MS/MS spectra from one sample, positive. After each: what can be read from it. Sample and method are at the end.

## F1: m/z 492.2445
Mz 89.059 i 9 annotation C4H9O2+
Mz 91.054 i 4 annotation C7H7+
Mz 105.069 i 4
Mz 119.048 i 5 annotation C8H7O+
Mz 133.085 i 8 annotation C6H13O3+
Mz 136.075 i 100 annotation C8H10NO+
Mz 181.097 i 4
Mz 197.128 i 9 annotation C10H17N2O2+
Mz 205.096 i 4 annotation C11H13N2O2+
Mz 223.107 i 17 annotation C11H15N2O3+
Mz 225.122 i 10 annotation C11H17N2O3+
Mz 251.102 i 4 annotation C12H15N2O4+
Mz 268.129 i 4
Mz 312.154 i 10 annotation C14H22N3O5+
Mz 429.213 i 11
Mz 447.224 i 12
Mz 457.207 i 10 annotation C23H29N4O6+ loss of H2O + NH3
Mz 469.799 i 4
Interpretation: C23H34N5O7+; most likely C23H33N5O7 as [M+H]+. No structure assigned. Retention time: 4.8 min. Energy setting: 35.
Candidates for C23H33N5O7 [M+H]+, with the chance of each: CC(C)CC(NC(=O)C1CCC(=O)N1)C(=O)NC(CO)C(=O)NC(Cc1ccc(O)cc1)C(N)=O (in silico) (0.14); other (0.86)

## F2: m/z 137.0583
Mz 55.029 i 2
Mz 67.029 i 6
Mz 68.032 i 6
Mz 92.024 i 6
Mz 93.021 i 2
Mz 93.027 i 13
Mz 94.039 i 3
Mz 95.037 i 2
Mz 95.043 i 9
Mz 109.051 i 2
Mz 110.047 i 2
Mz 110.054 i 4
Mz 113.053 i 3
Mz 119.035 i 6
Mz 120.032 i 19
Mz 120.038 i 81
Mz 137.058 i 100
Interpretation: Not annotated. The spectrum may be mixed. Retention time: 4.8 min. Energy setting: 35.

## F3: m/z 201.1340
Mz 72.080 i 53 annotation C4H10N+
Mz 81.902 i 14
Mz 103.076 i 13
Mz 113.963 i 12
Mz 139.916 i 14
Mz 142.086 i 100 annotation C7H12NO2+ loss of CH5N3
Mz 201.134 i 41 annotation precursor
Interpretation: C8H17N4O2+; most likely C8H16N4O2 as [M+H]+. No structure assigned. This scan alone may not settle the call. Retention time: 4.8 min. Energy setting: 35.
Candidates for C8H16N4O2 [M+H]+, with the chance of each: CC(=O)C(=O)NCCCCNC(=N)N (in silico) (0.17); other (0.83)

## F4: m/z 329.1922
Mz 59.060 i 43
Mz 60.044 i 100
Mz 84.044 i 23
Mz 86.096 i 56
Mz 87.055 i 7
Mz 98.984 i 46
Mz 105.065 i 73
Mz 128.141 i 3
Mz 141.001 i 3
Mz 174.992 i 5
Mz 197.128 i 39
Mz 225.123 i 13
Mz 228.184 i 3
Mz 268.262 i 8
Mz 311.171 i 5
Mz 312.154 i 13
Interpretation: Unassigned. The spectrum may be mixed. Retention time: 4.8 min. Energy setting: 35.

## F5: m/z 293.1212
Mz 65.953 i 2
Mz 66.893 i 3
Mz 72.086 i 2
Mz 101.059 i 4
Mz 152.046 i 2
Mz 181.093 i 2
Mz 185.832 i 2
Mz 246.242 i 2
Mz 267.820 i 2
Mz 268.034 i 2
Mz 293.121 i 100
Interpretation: Ion formula probably C11H18N4NaO4+. This scan alone may not settle the call. Retention time: 4.8 min. Energy setting: 35.

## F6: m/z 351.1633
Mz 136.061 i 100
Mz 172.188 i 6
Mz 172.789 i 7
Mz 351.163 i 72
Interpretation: Ion formula C14H24N4NaO5+; adduct and structure open. This ion alone may not settle the call. Retention time: 4.8 min. Energy setting: 35.

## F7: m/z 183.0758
Mz 70.065 i 100 annotation C4H8N+
Mz 84.894 i 9
Mz 109.075 i 9 annotation C6H9N2+ loss of C2H2O3
Mz 113.963 i 10
Mz 123.091 i 54
Mz 134.007 i 9
Mz 137.107 i 16
Mz 165.101 i 33
Interpretation: C8H11N2O3+; most likely C8H10N2O3 as [M+H]+. No structure assigned. The spectrum may be mixed. Retention time: 4.8 min. Energy setting: 35.
Candidates for C8H10N2O3 [M+H]+, with the chance of each: 2-[(2S)-pyrrolidin-2-yl]-1,3-oxazole-4-carboxylic acid, O=C(O)c1coc(C2CCCN2)n1 (0.25); other (0.75)

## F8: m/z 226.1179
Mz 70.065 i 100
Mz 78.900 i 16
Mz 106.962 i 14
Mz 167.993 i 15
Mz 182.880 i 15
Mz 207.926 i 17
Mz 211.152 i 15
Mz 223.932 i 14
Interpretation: Ion formula probably C10H16N3O3+. Retention time: 4.8 min. Energy setting: 35.

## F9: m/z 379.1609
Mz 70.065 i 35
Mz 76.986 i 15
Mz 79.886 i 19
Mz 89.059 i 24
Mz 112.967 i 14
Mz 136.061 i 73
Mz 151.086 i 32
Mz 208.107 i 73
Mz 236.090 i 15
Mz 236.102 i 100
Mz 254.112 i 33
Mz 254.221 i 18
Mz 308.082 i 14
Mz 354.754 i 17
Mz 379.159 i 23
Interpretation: No annotation. Retention time: 4.8 min. Energy setting: 35.

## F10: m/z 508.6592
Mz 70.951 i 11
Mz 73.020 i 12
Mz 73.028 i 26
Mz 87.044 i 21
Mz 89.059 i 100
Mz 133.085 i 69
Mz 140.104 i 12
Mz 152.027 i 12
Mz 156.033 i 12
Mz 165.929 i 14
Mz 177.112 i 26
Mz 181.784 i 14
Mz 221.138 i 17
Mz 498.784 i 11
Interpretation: No annotation. The spectrum may be mixed. Retention time: 4.8 min. Energy setting: 35.

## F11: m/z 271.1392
Mz 70.065 i 77 annotation C4H8N+
Mz 119.035 i 5 annotation C5H3N4+
Mz 136.061 i 100
Mz 139.033 i 3
Mz 151.035 i 2
Mz 155.081 i 7 annotation C7H11N2O2+
Mz 183.076 i 25 annotation C8H11N2O3+ loss of C3H8N2O
Mz 256.229 i 3
Interpretation: Ion formula probably C11H19N4O4+. Retention time: 4.8 min. Energy setting: 35.

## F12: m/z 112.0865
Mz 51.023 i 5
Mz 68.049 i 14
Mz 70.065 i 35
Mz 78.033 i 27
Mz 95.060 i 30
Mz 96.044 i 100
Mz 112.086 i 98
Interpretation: C5H10N3+; most likely C5H9N3 as [M+H]+. No structure assigned. Retention time: 4.8 min. Energy setting: 35.

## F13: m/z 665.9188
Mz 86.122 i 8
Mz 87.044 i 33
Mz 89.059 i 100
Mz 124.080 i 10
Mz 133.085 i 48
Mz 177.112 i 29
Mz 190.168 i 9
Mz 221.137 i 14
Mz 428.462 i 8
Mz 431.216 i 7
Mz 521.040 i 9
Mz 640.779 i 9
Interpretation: No confident match or formula. The spectrum may be mixed. Retention time: 4.8 min. Energy setting: 35.

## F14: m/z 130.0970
Mz 56.049 i 17 annotation C3H6N+ loss of C2H6N2O
Mz 57.070 i 22 annotation C4H9+ loss of CH3N3O
Mz 57.970 i 3
Mz 58.061 i 2
Mz 69.044 i 7 annotation C3H5N2+ loss of C2H7NO
Mz 70.065 i 8 annotation C4H8N+ loss of CH4N2O
Mz 71.049 i 49 annotation C4H7O+ loss of CH5N3
Mz 74.096 i 15 annotation C4H12N+ loss of CN2O
Mz 84.080 i 3
Mz 88.084 i 3
Mz 88.112 i 100
Mz 93.036 i 2
Mz 98.071 i 91 annotation C4H8N3+ loss of CH4O
Mz 130.097 i 10 annotation precursor
Interpretation: C5H12N3O+; most likely C5H11N3O as [M+H]+. No structure assigned. The spectrum may be mixed. Retention time: 4.8 min. Energy setting: 35.
Candidates for C5H11N3O [M+H]+, with the chance of each: 5-(methoxymethyl)-4,5-dihydro-1H-imidazol-2-amine, COCC1CN=C(N)N1 (0.13); 1-azido-4-methoxybutane, COCCCCN=[N+]=[N-] (0.07); other (0.80)

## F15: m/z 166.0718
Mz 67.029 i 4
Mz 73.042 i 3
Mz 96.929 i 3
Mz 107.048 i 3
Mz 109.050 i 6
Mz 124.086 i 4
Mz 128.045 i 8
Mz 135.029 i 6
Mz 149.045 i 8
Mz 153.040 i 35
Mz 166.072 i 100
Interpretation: C6H8N5O+; most likely C6H7N5O as [M+H]+. No structure assigned. Retention time: 4.8 min. Energy setting: 35.

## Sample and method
Organism: Homo sapiens
Acquired on: Obitrap ID-X Tribrid
Sample metadata: method: HILIC, positive ESI, metabolomics; material: tibial bone; time: 2-10 days (fresh, pre-placement); clinical group: deceased body donor; decomposition stage: Fresh
Study: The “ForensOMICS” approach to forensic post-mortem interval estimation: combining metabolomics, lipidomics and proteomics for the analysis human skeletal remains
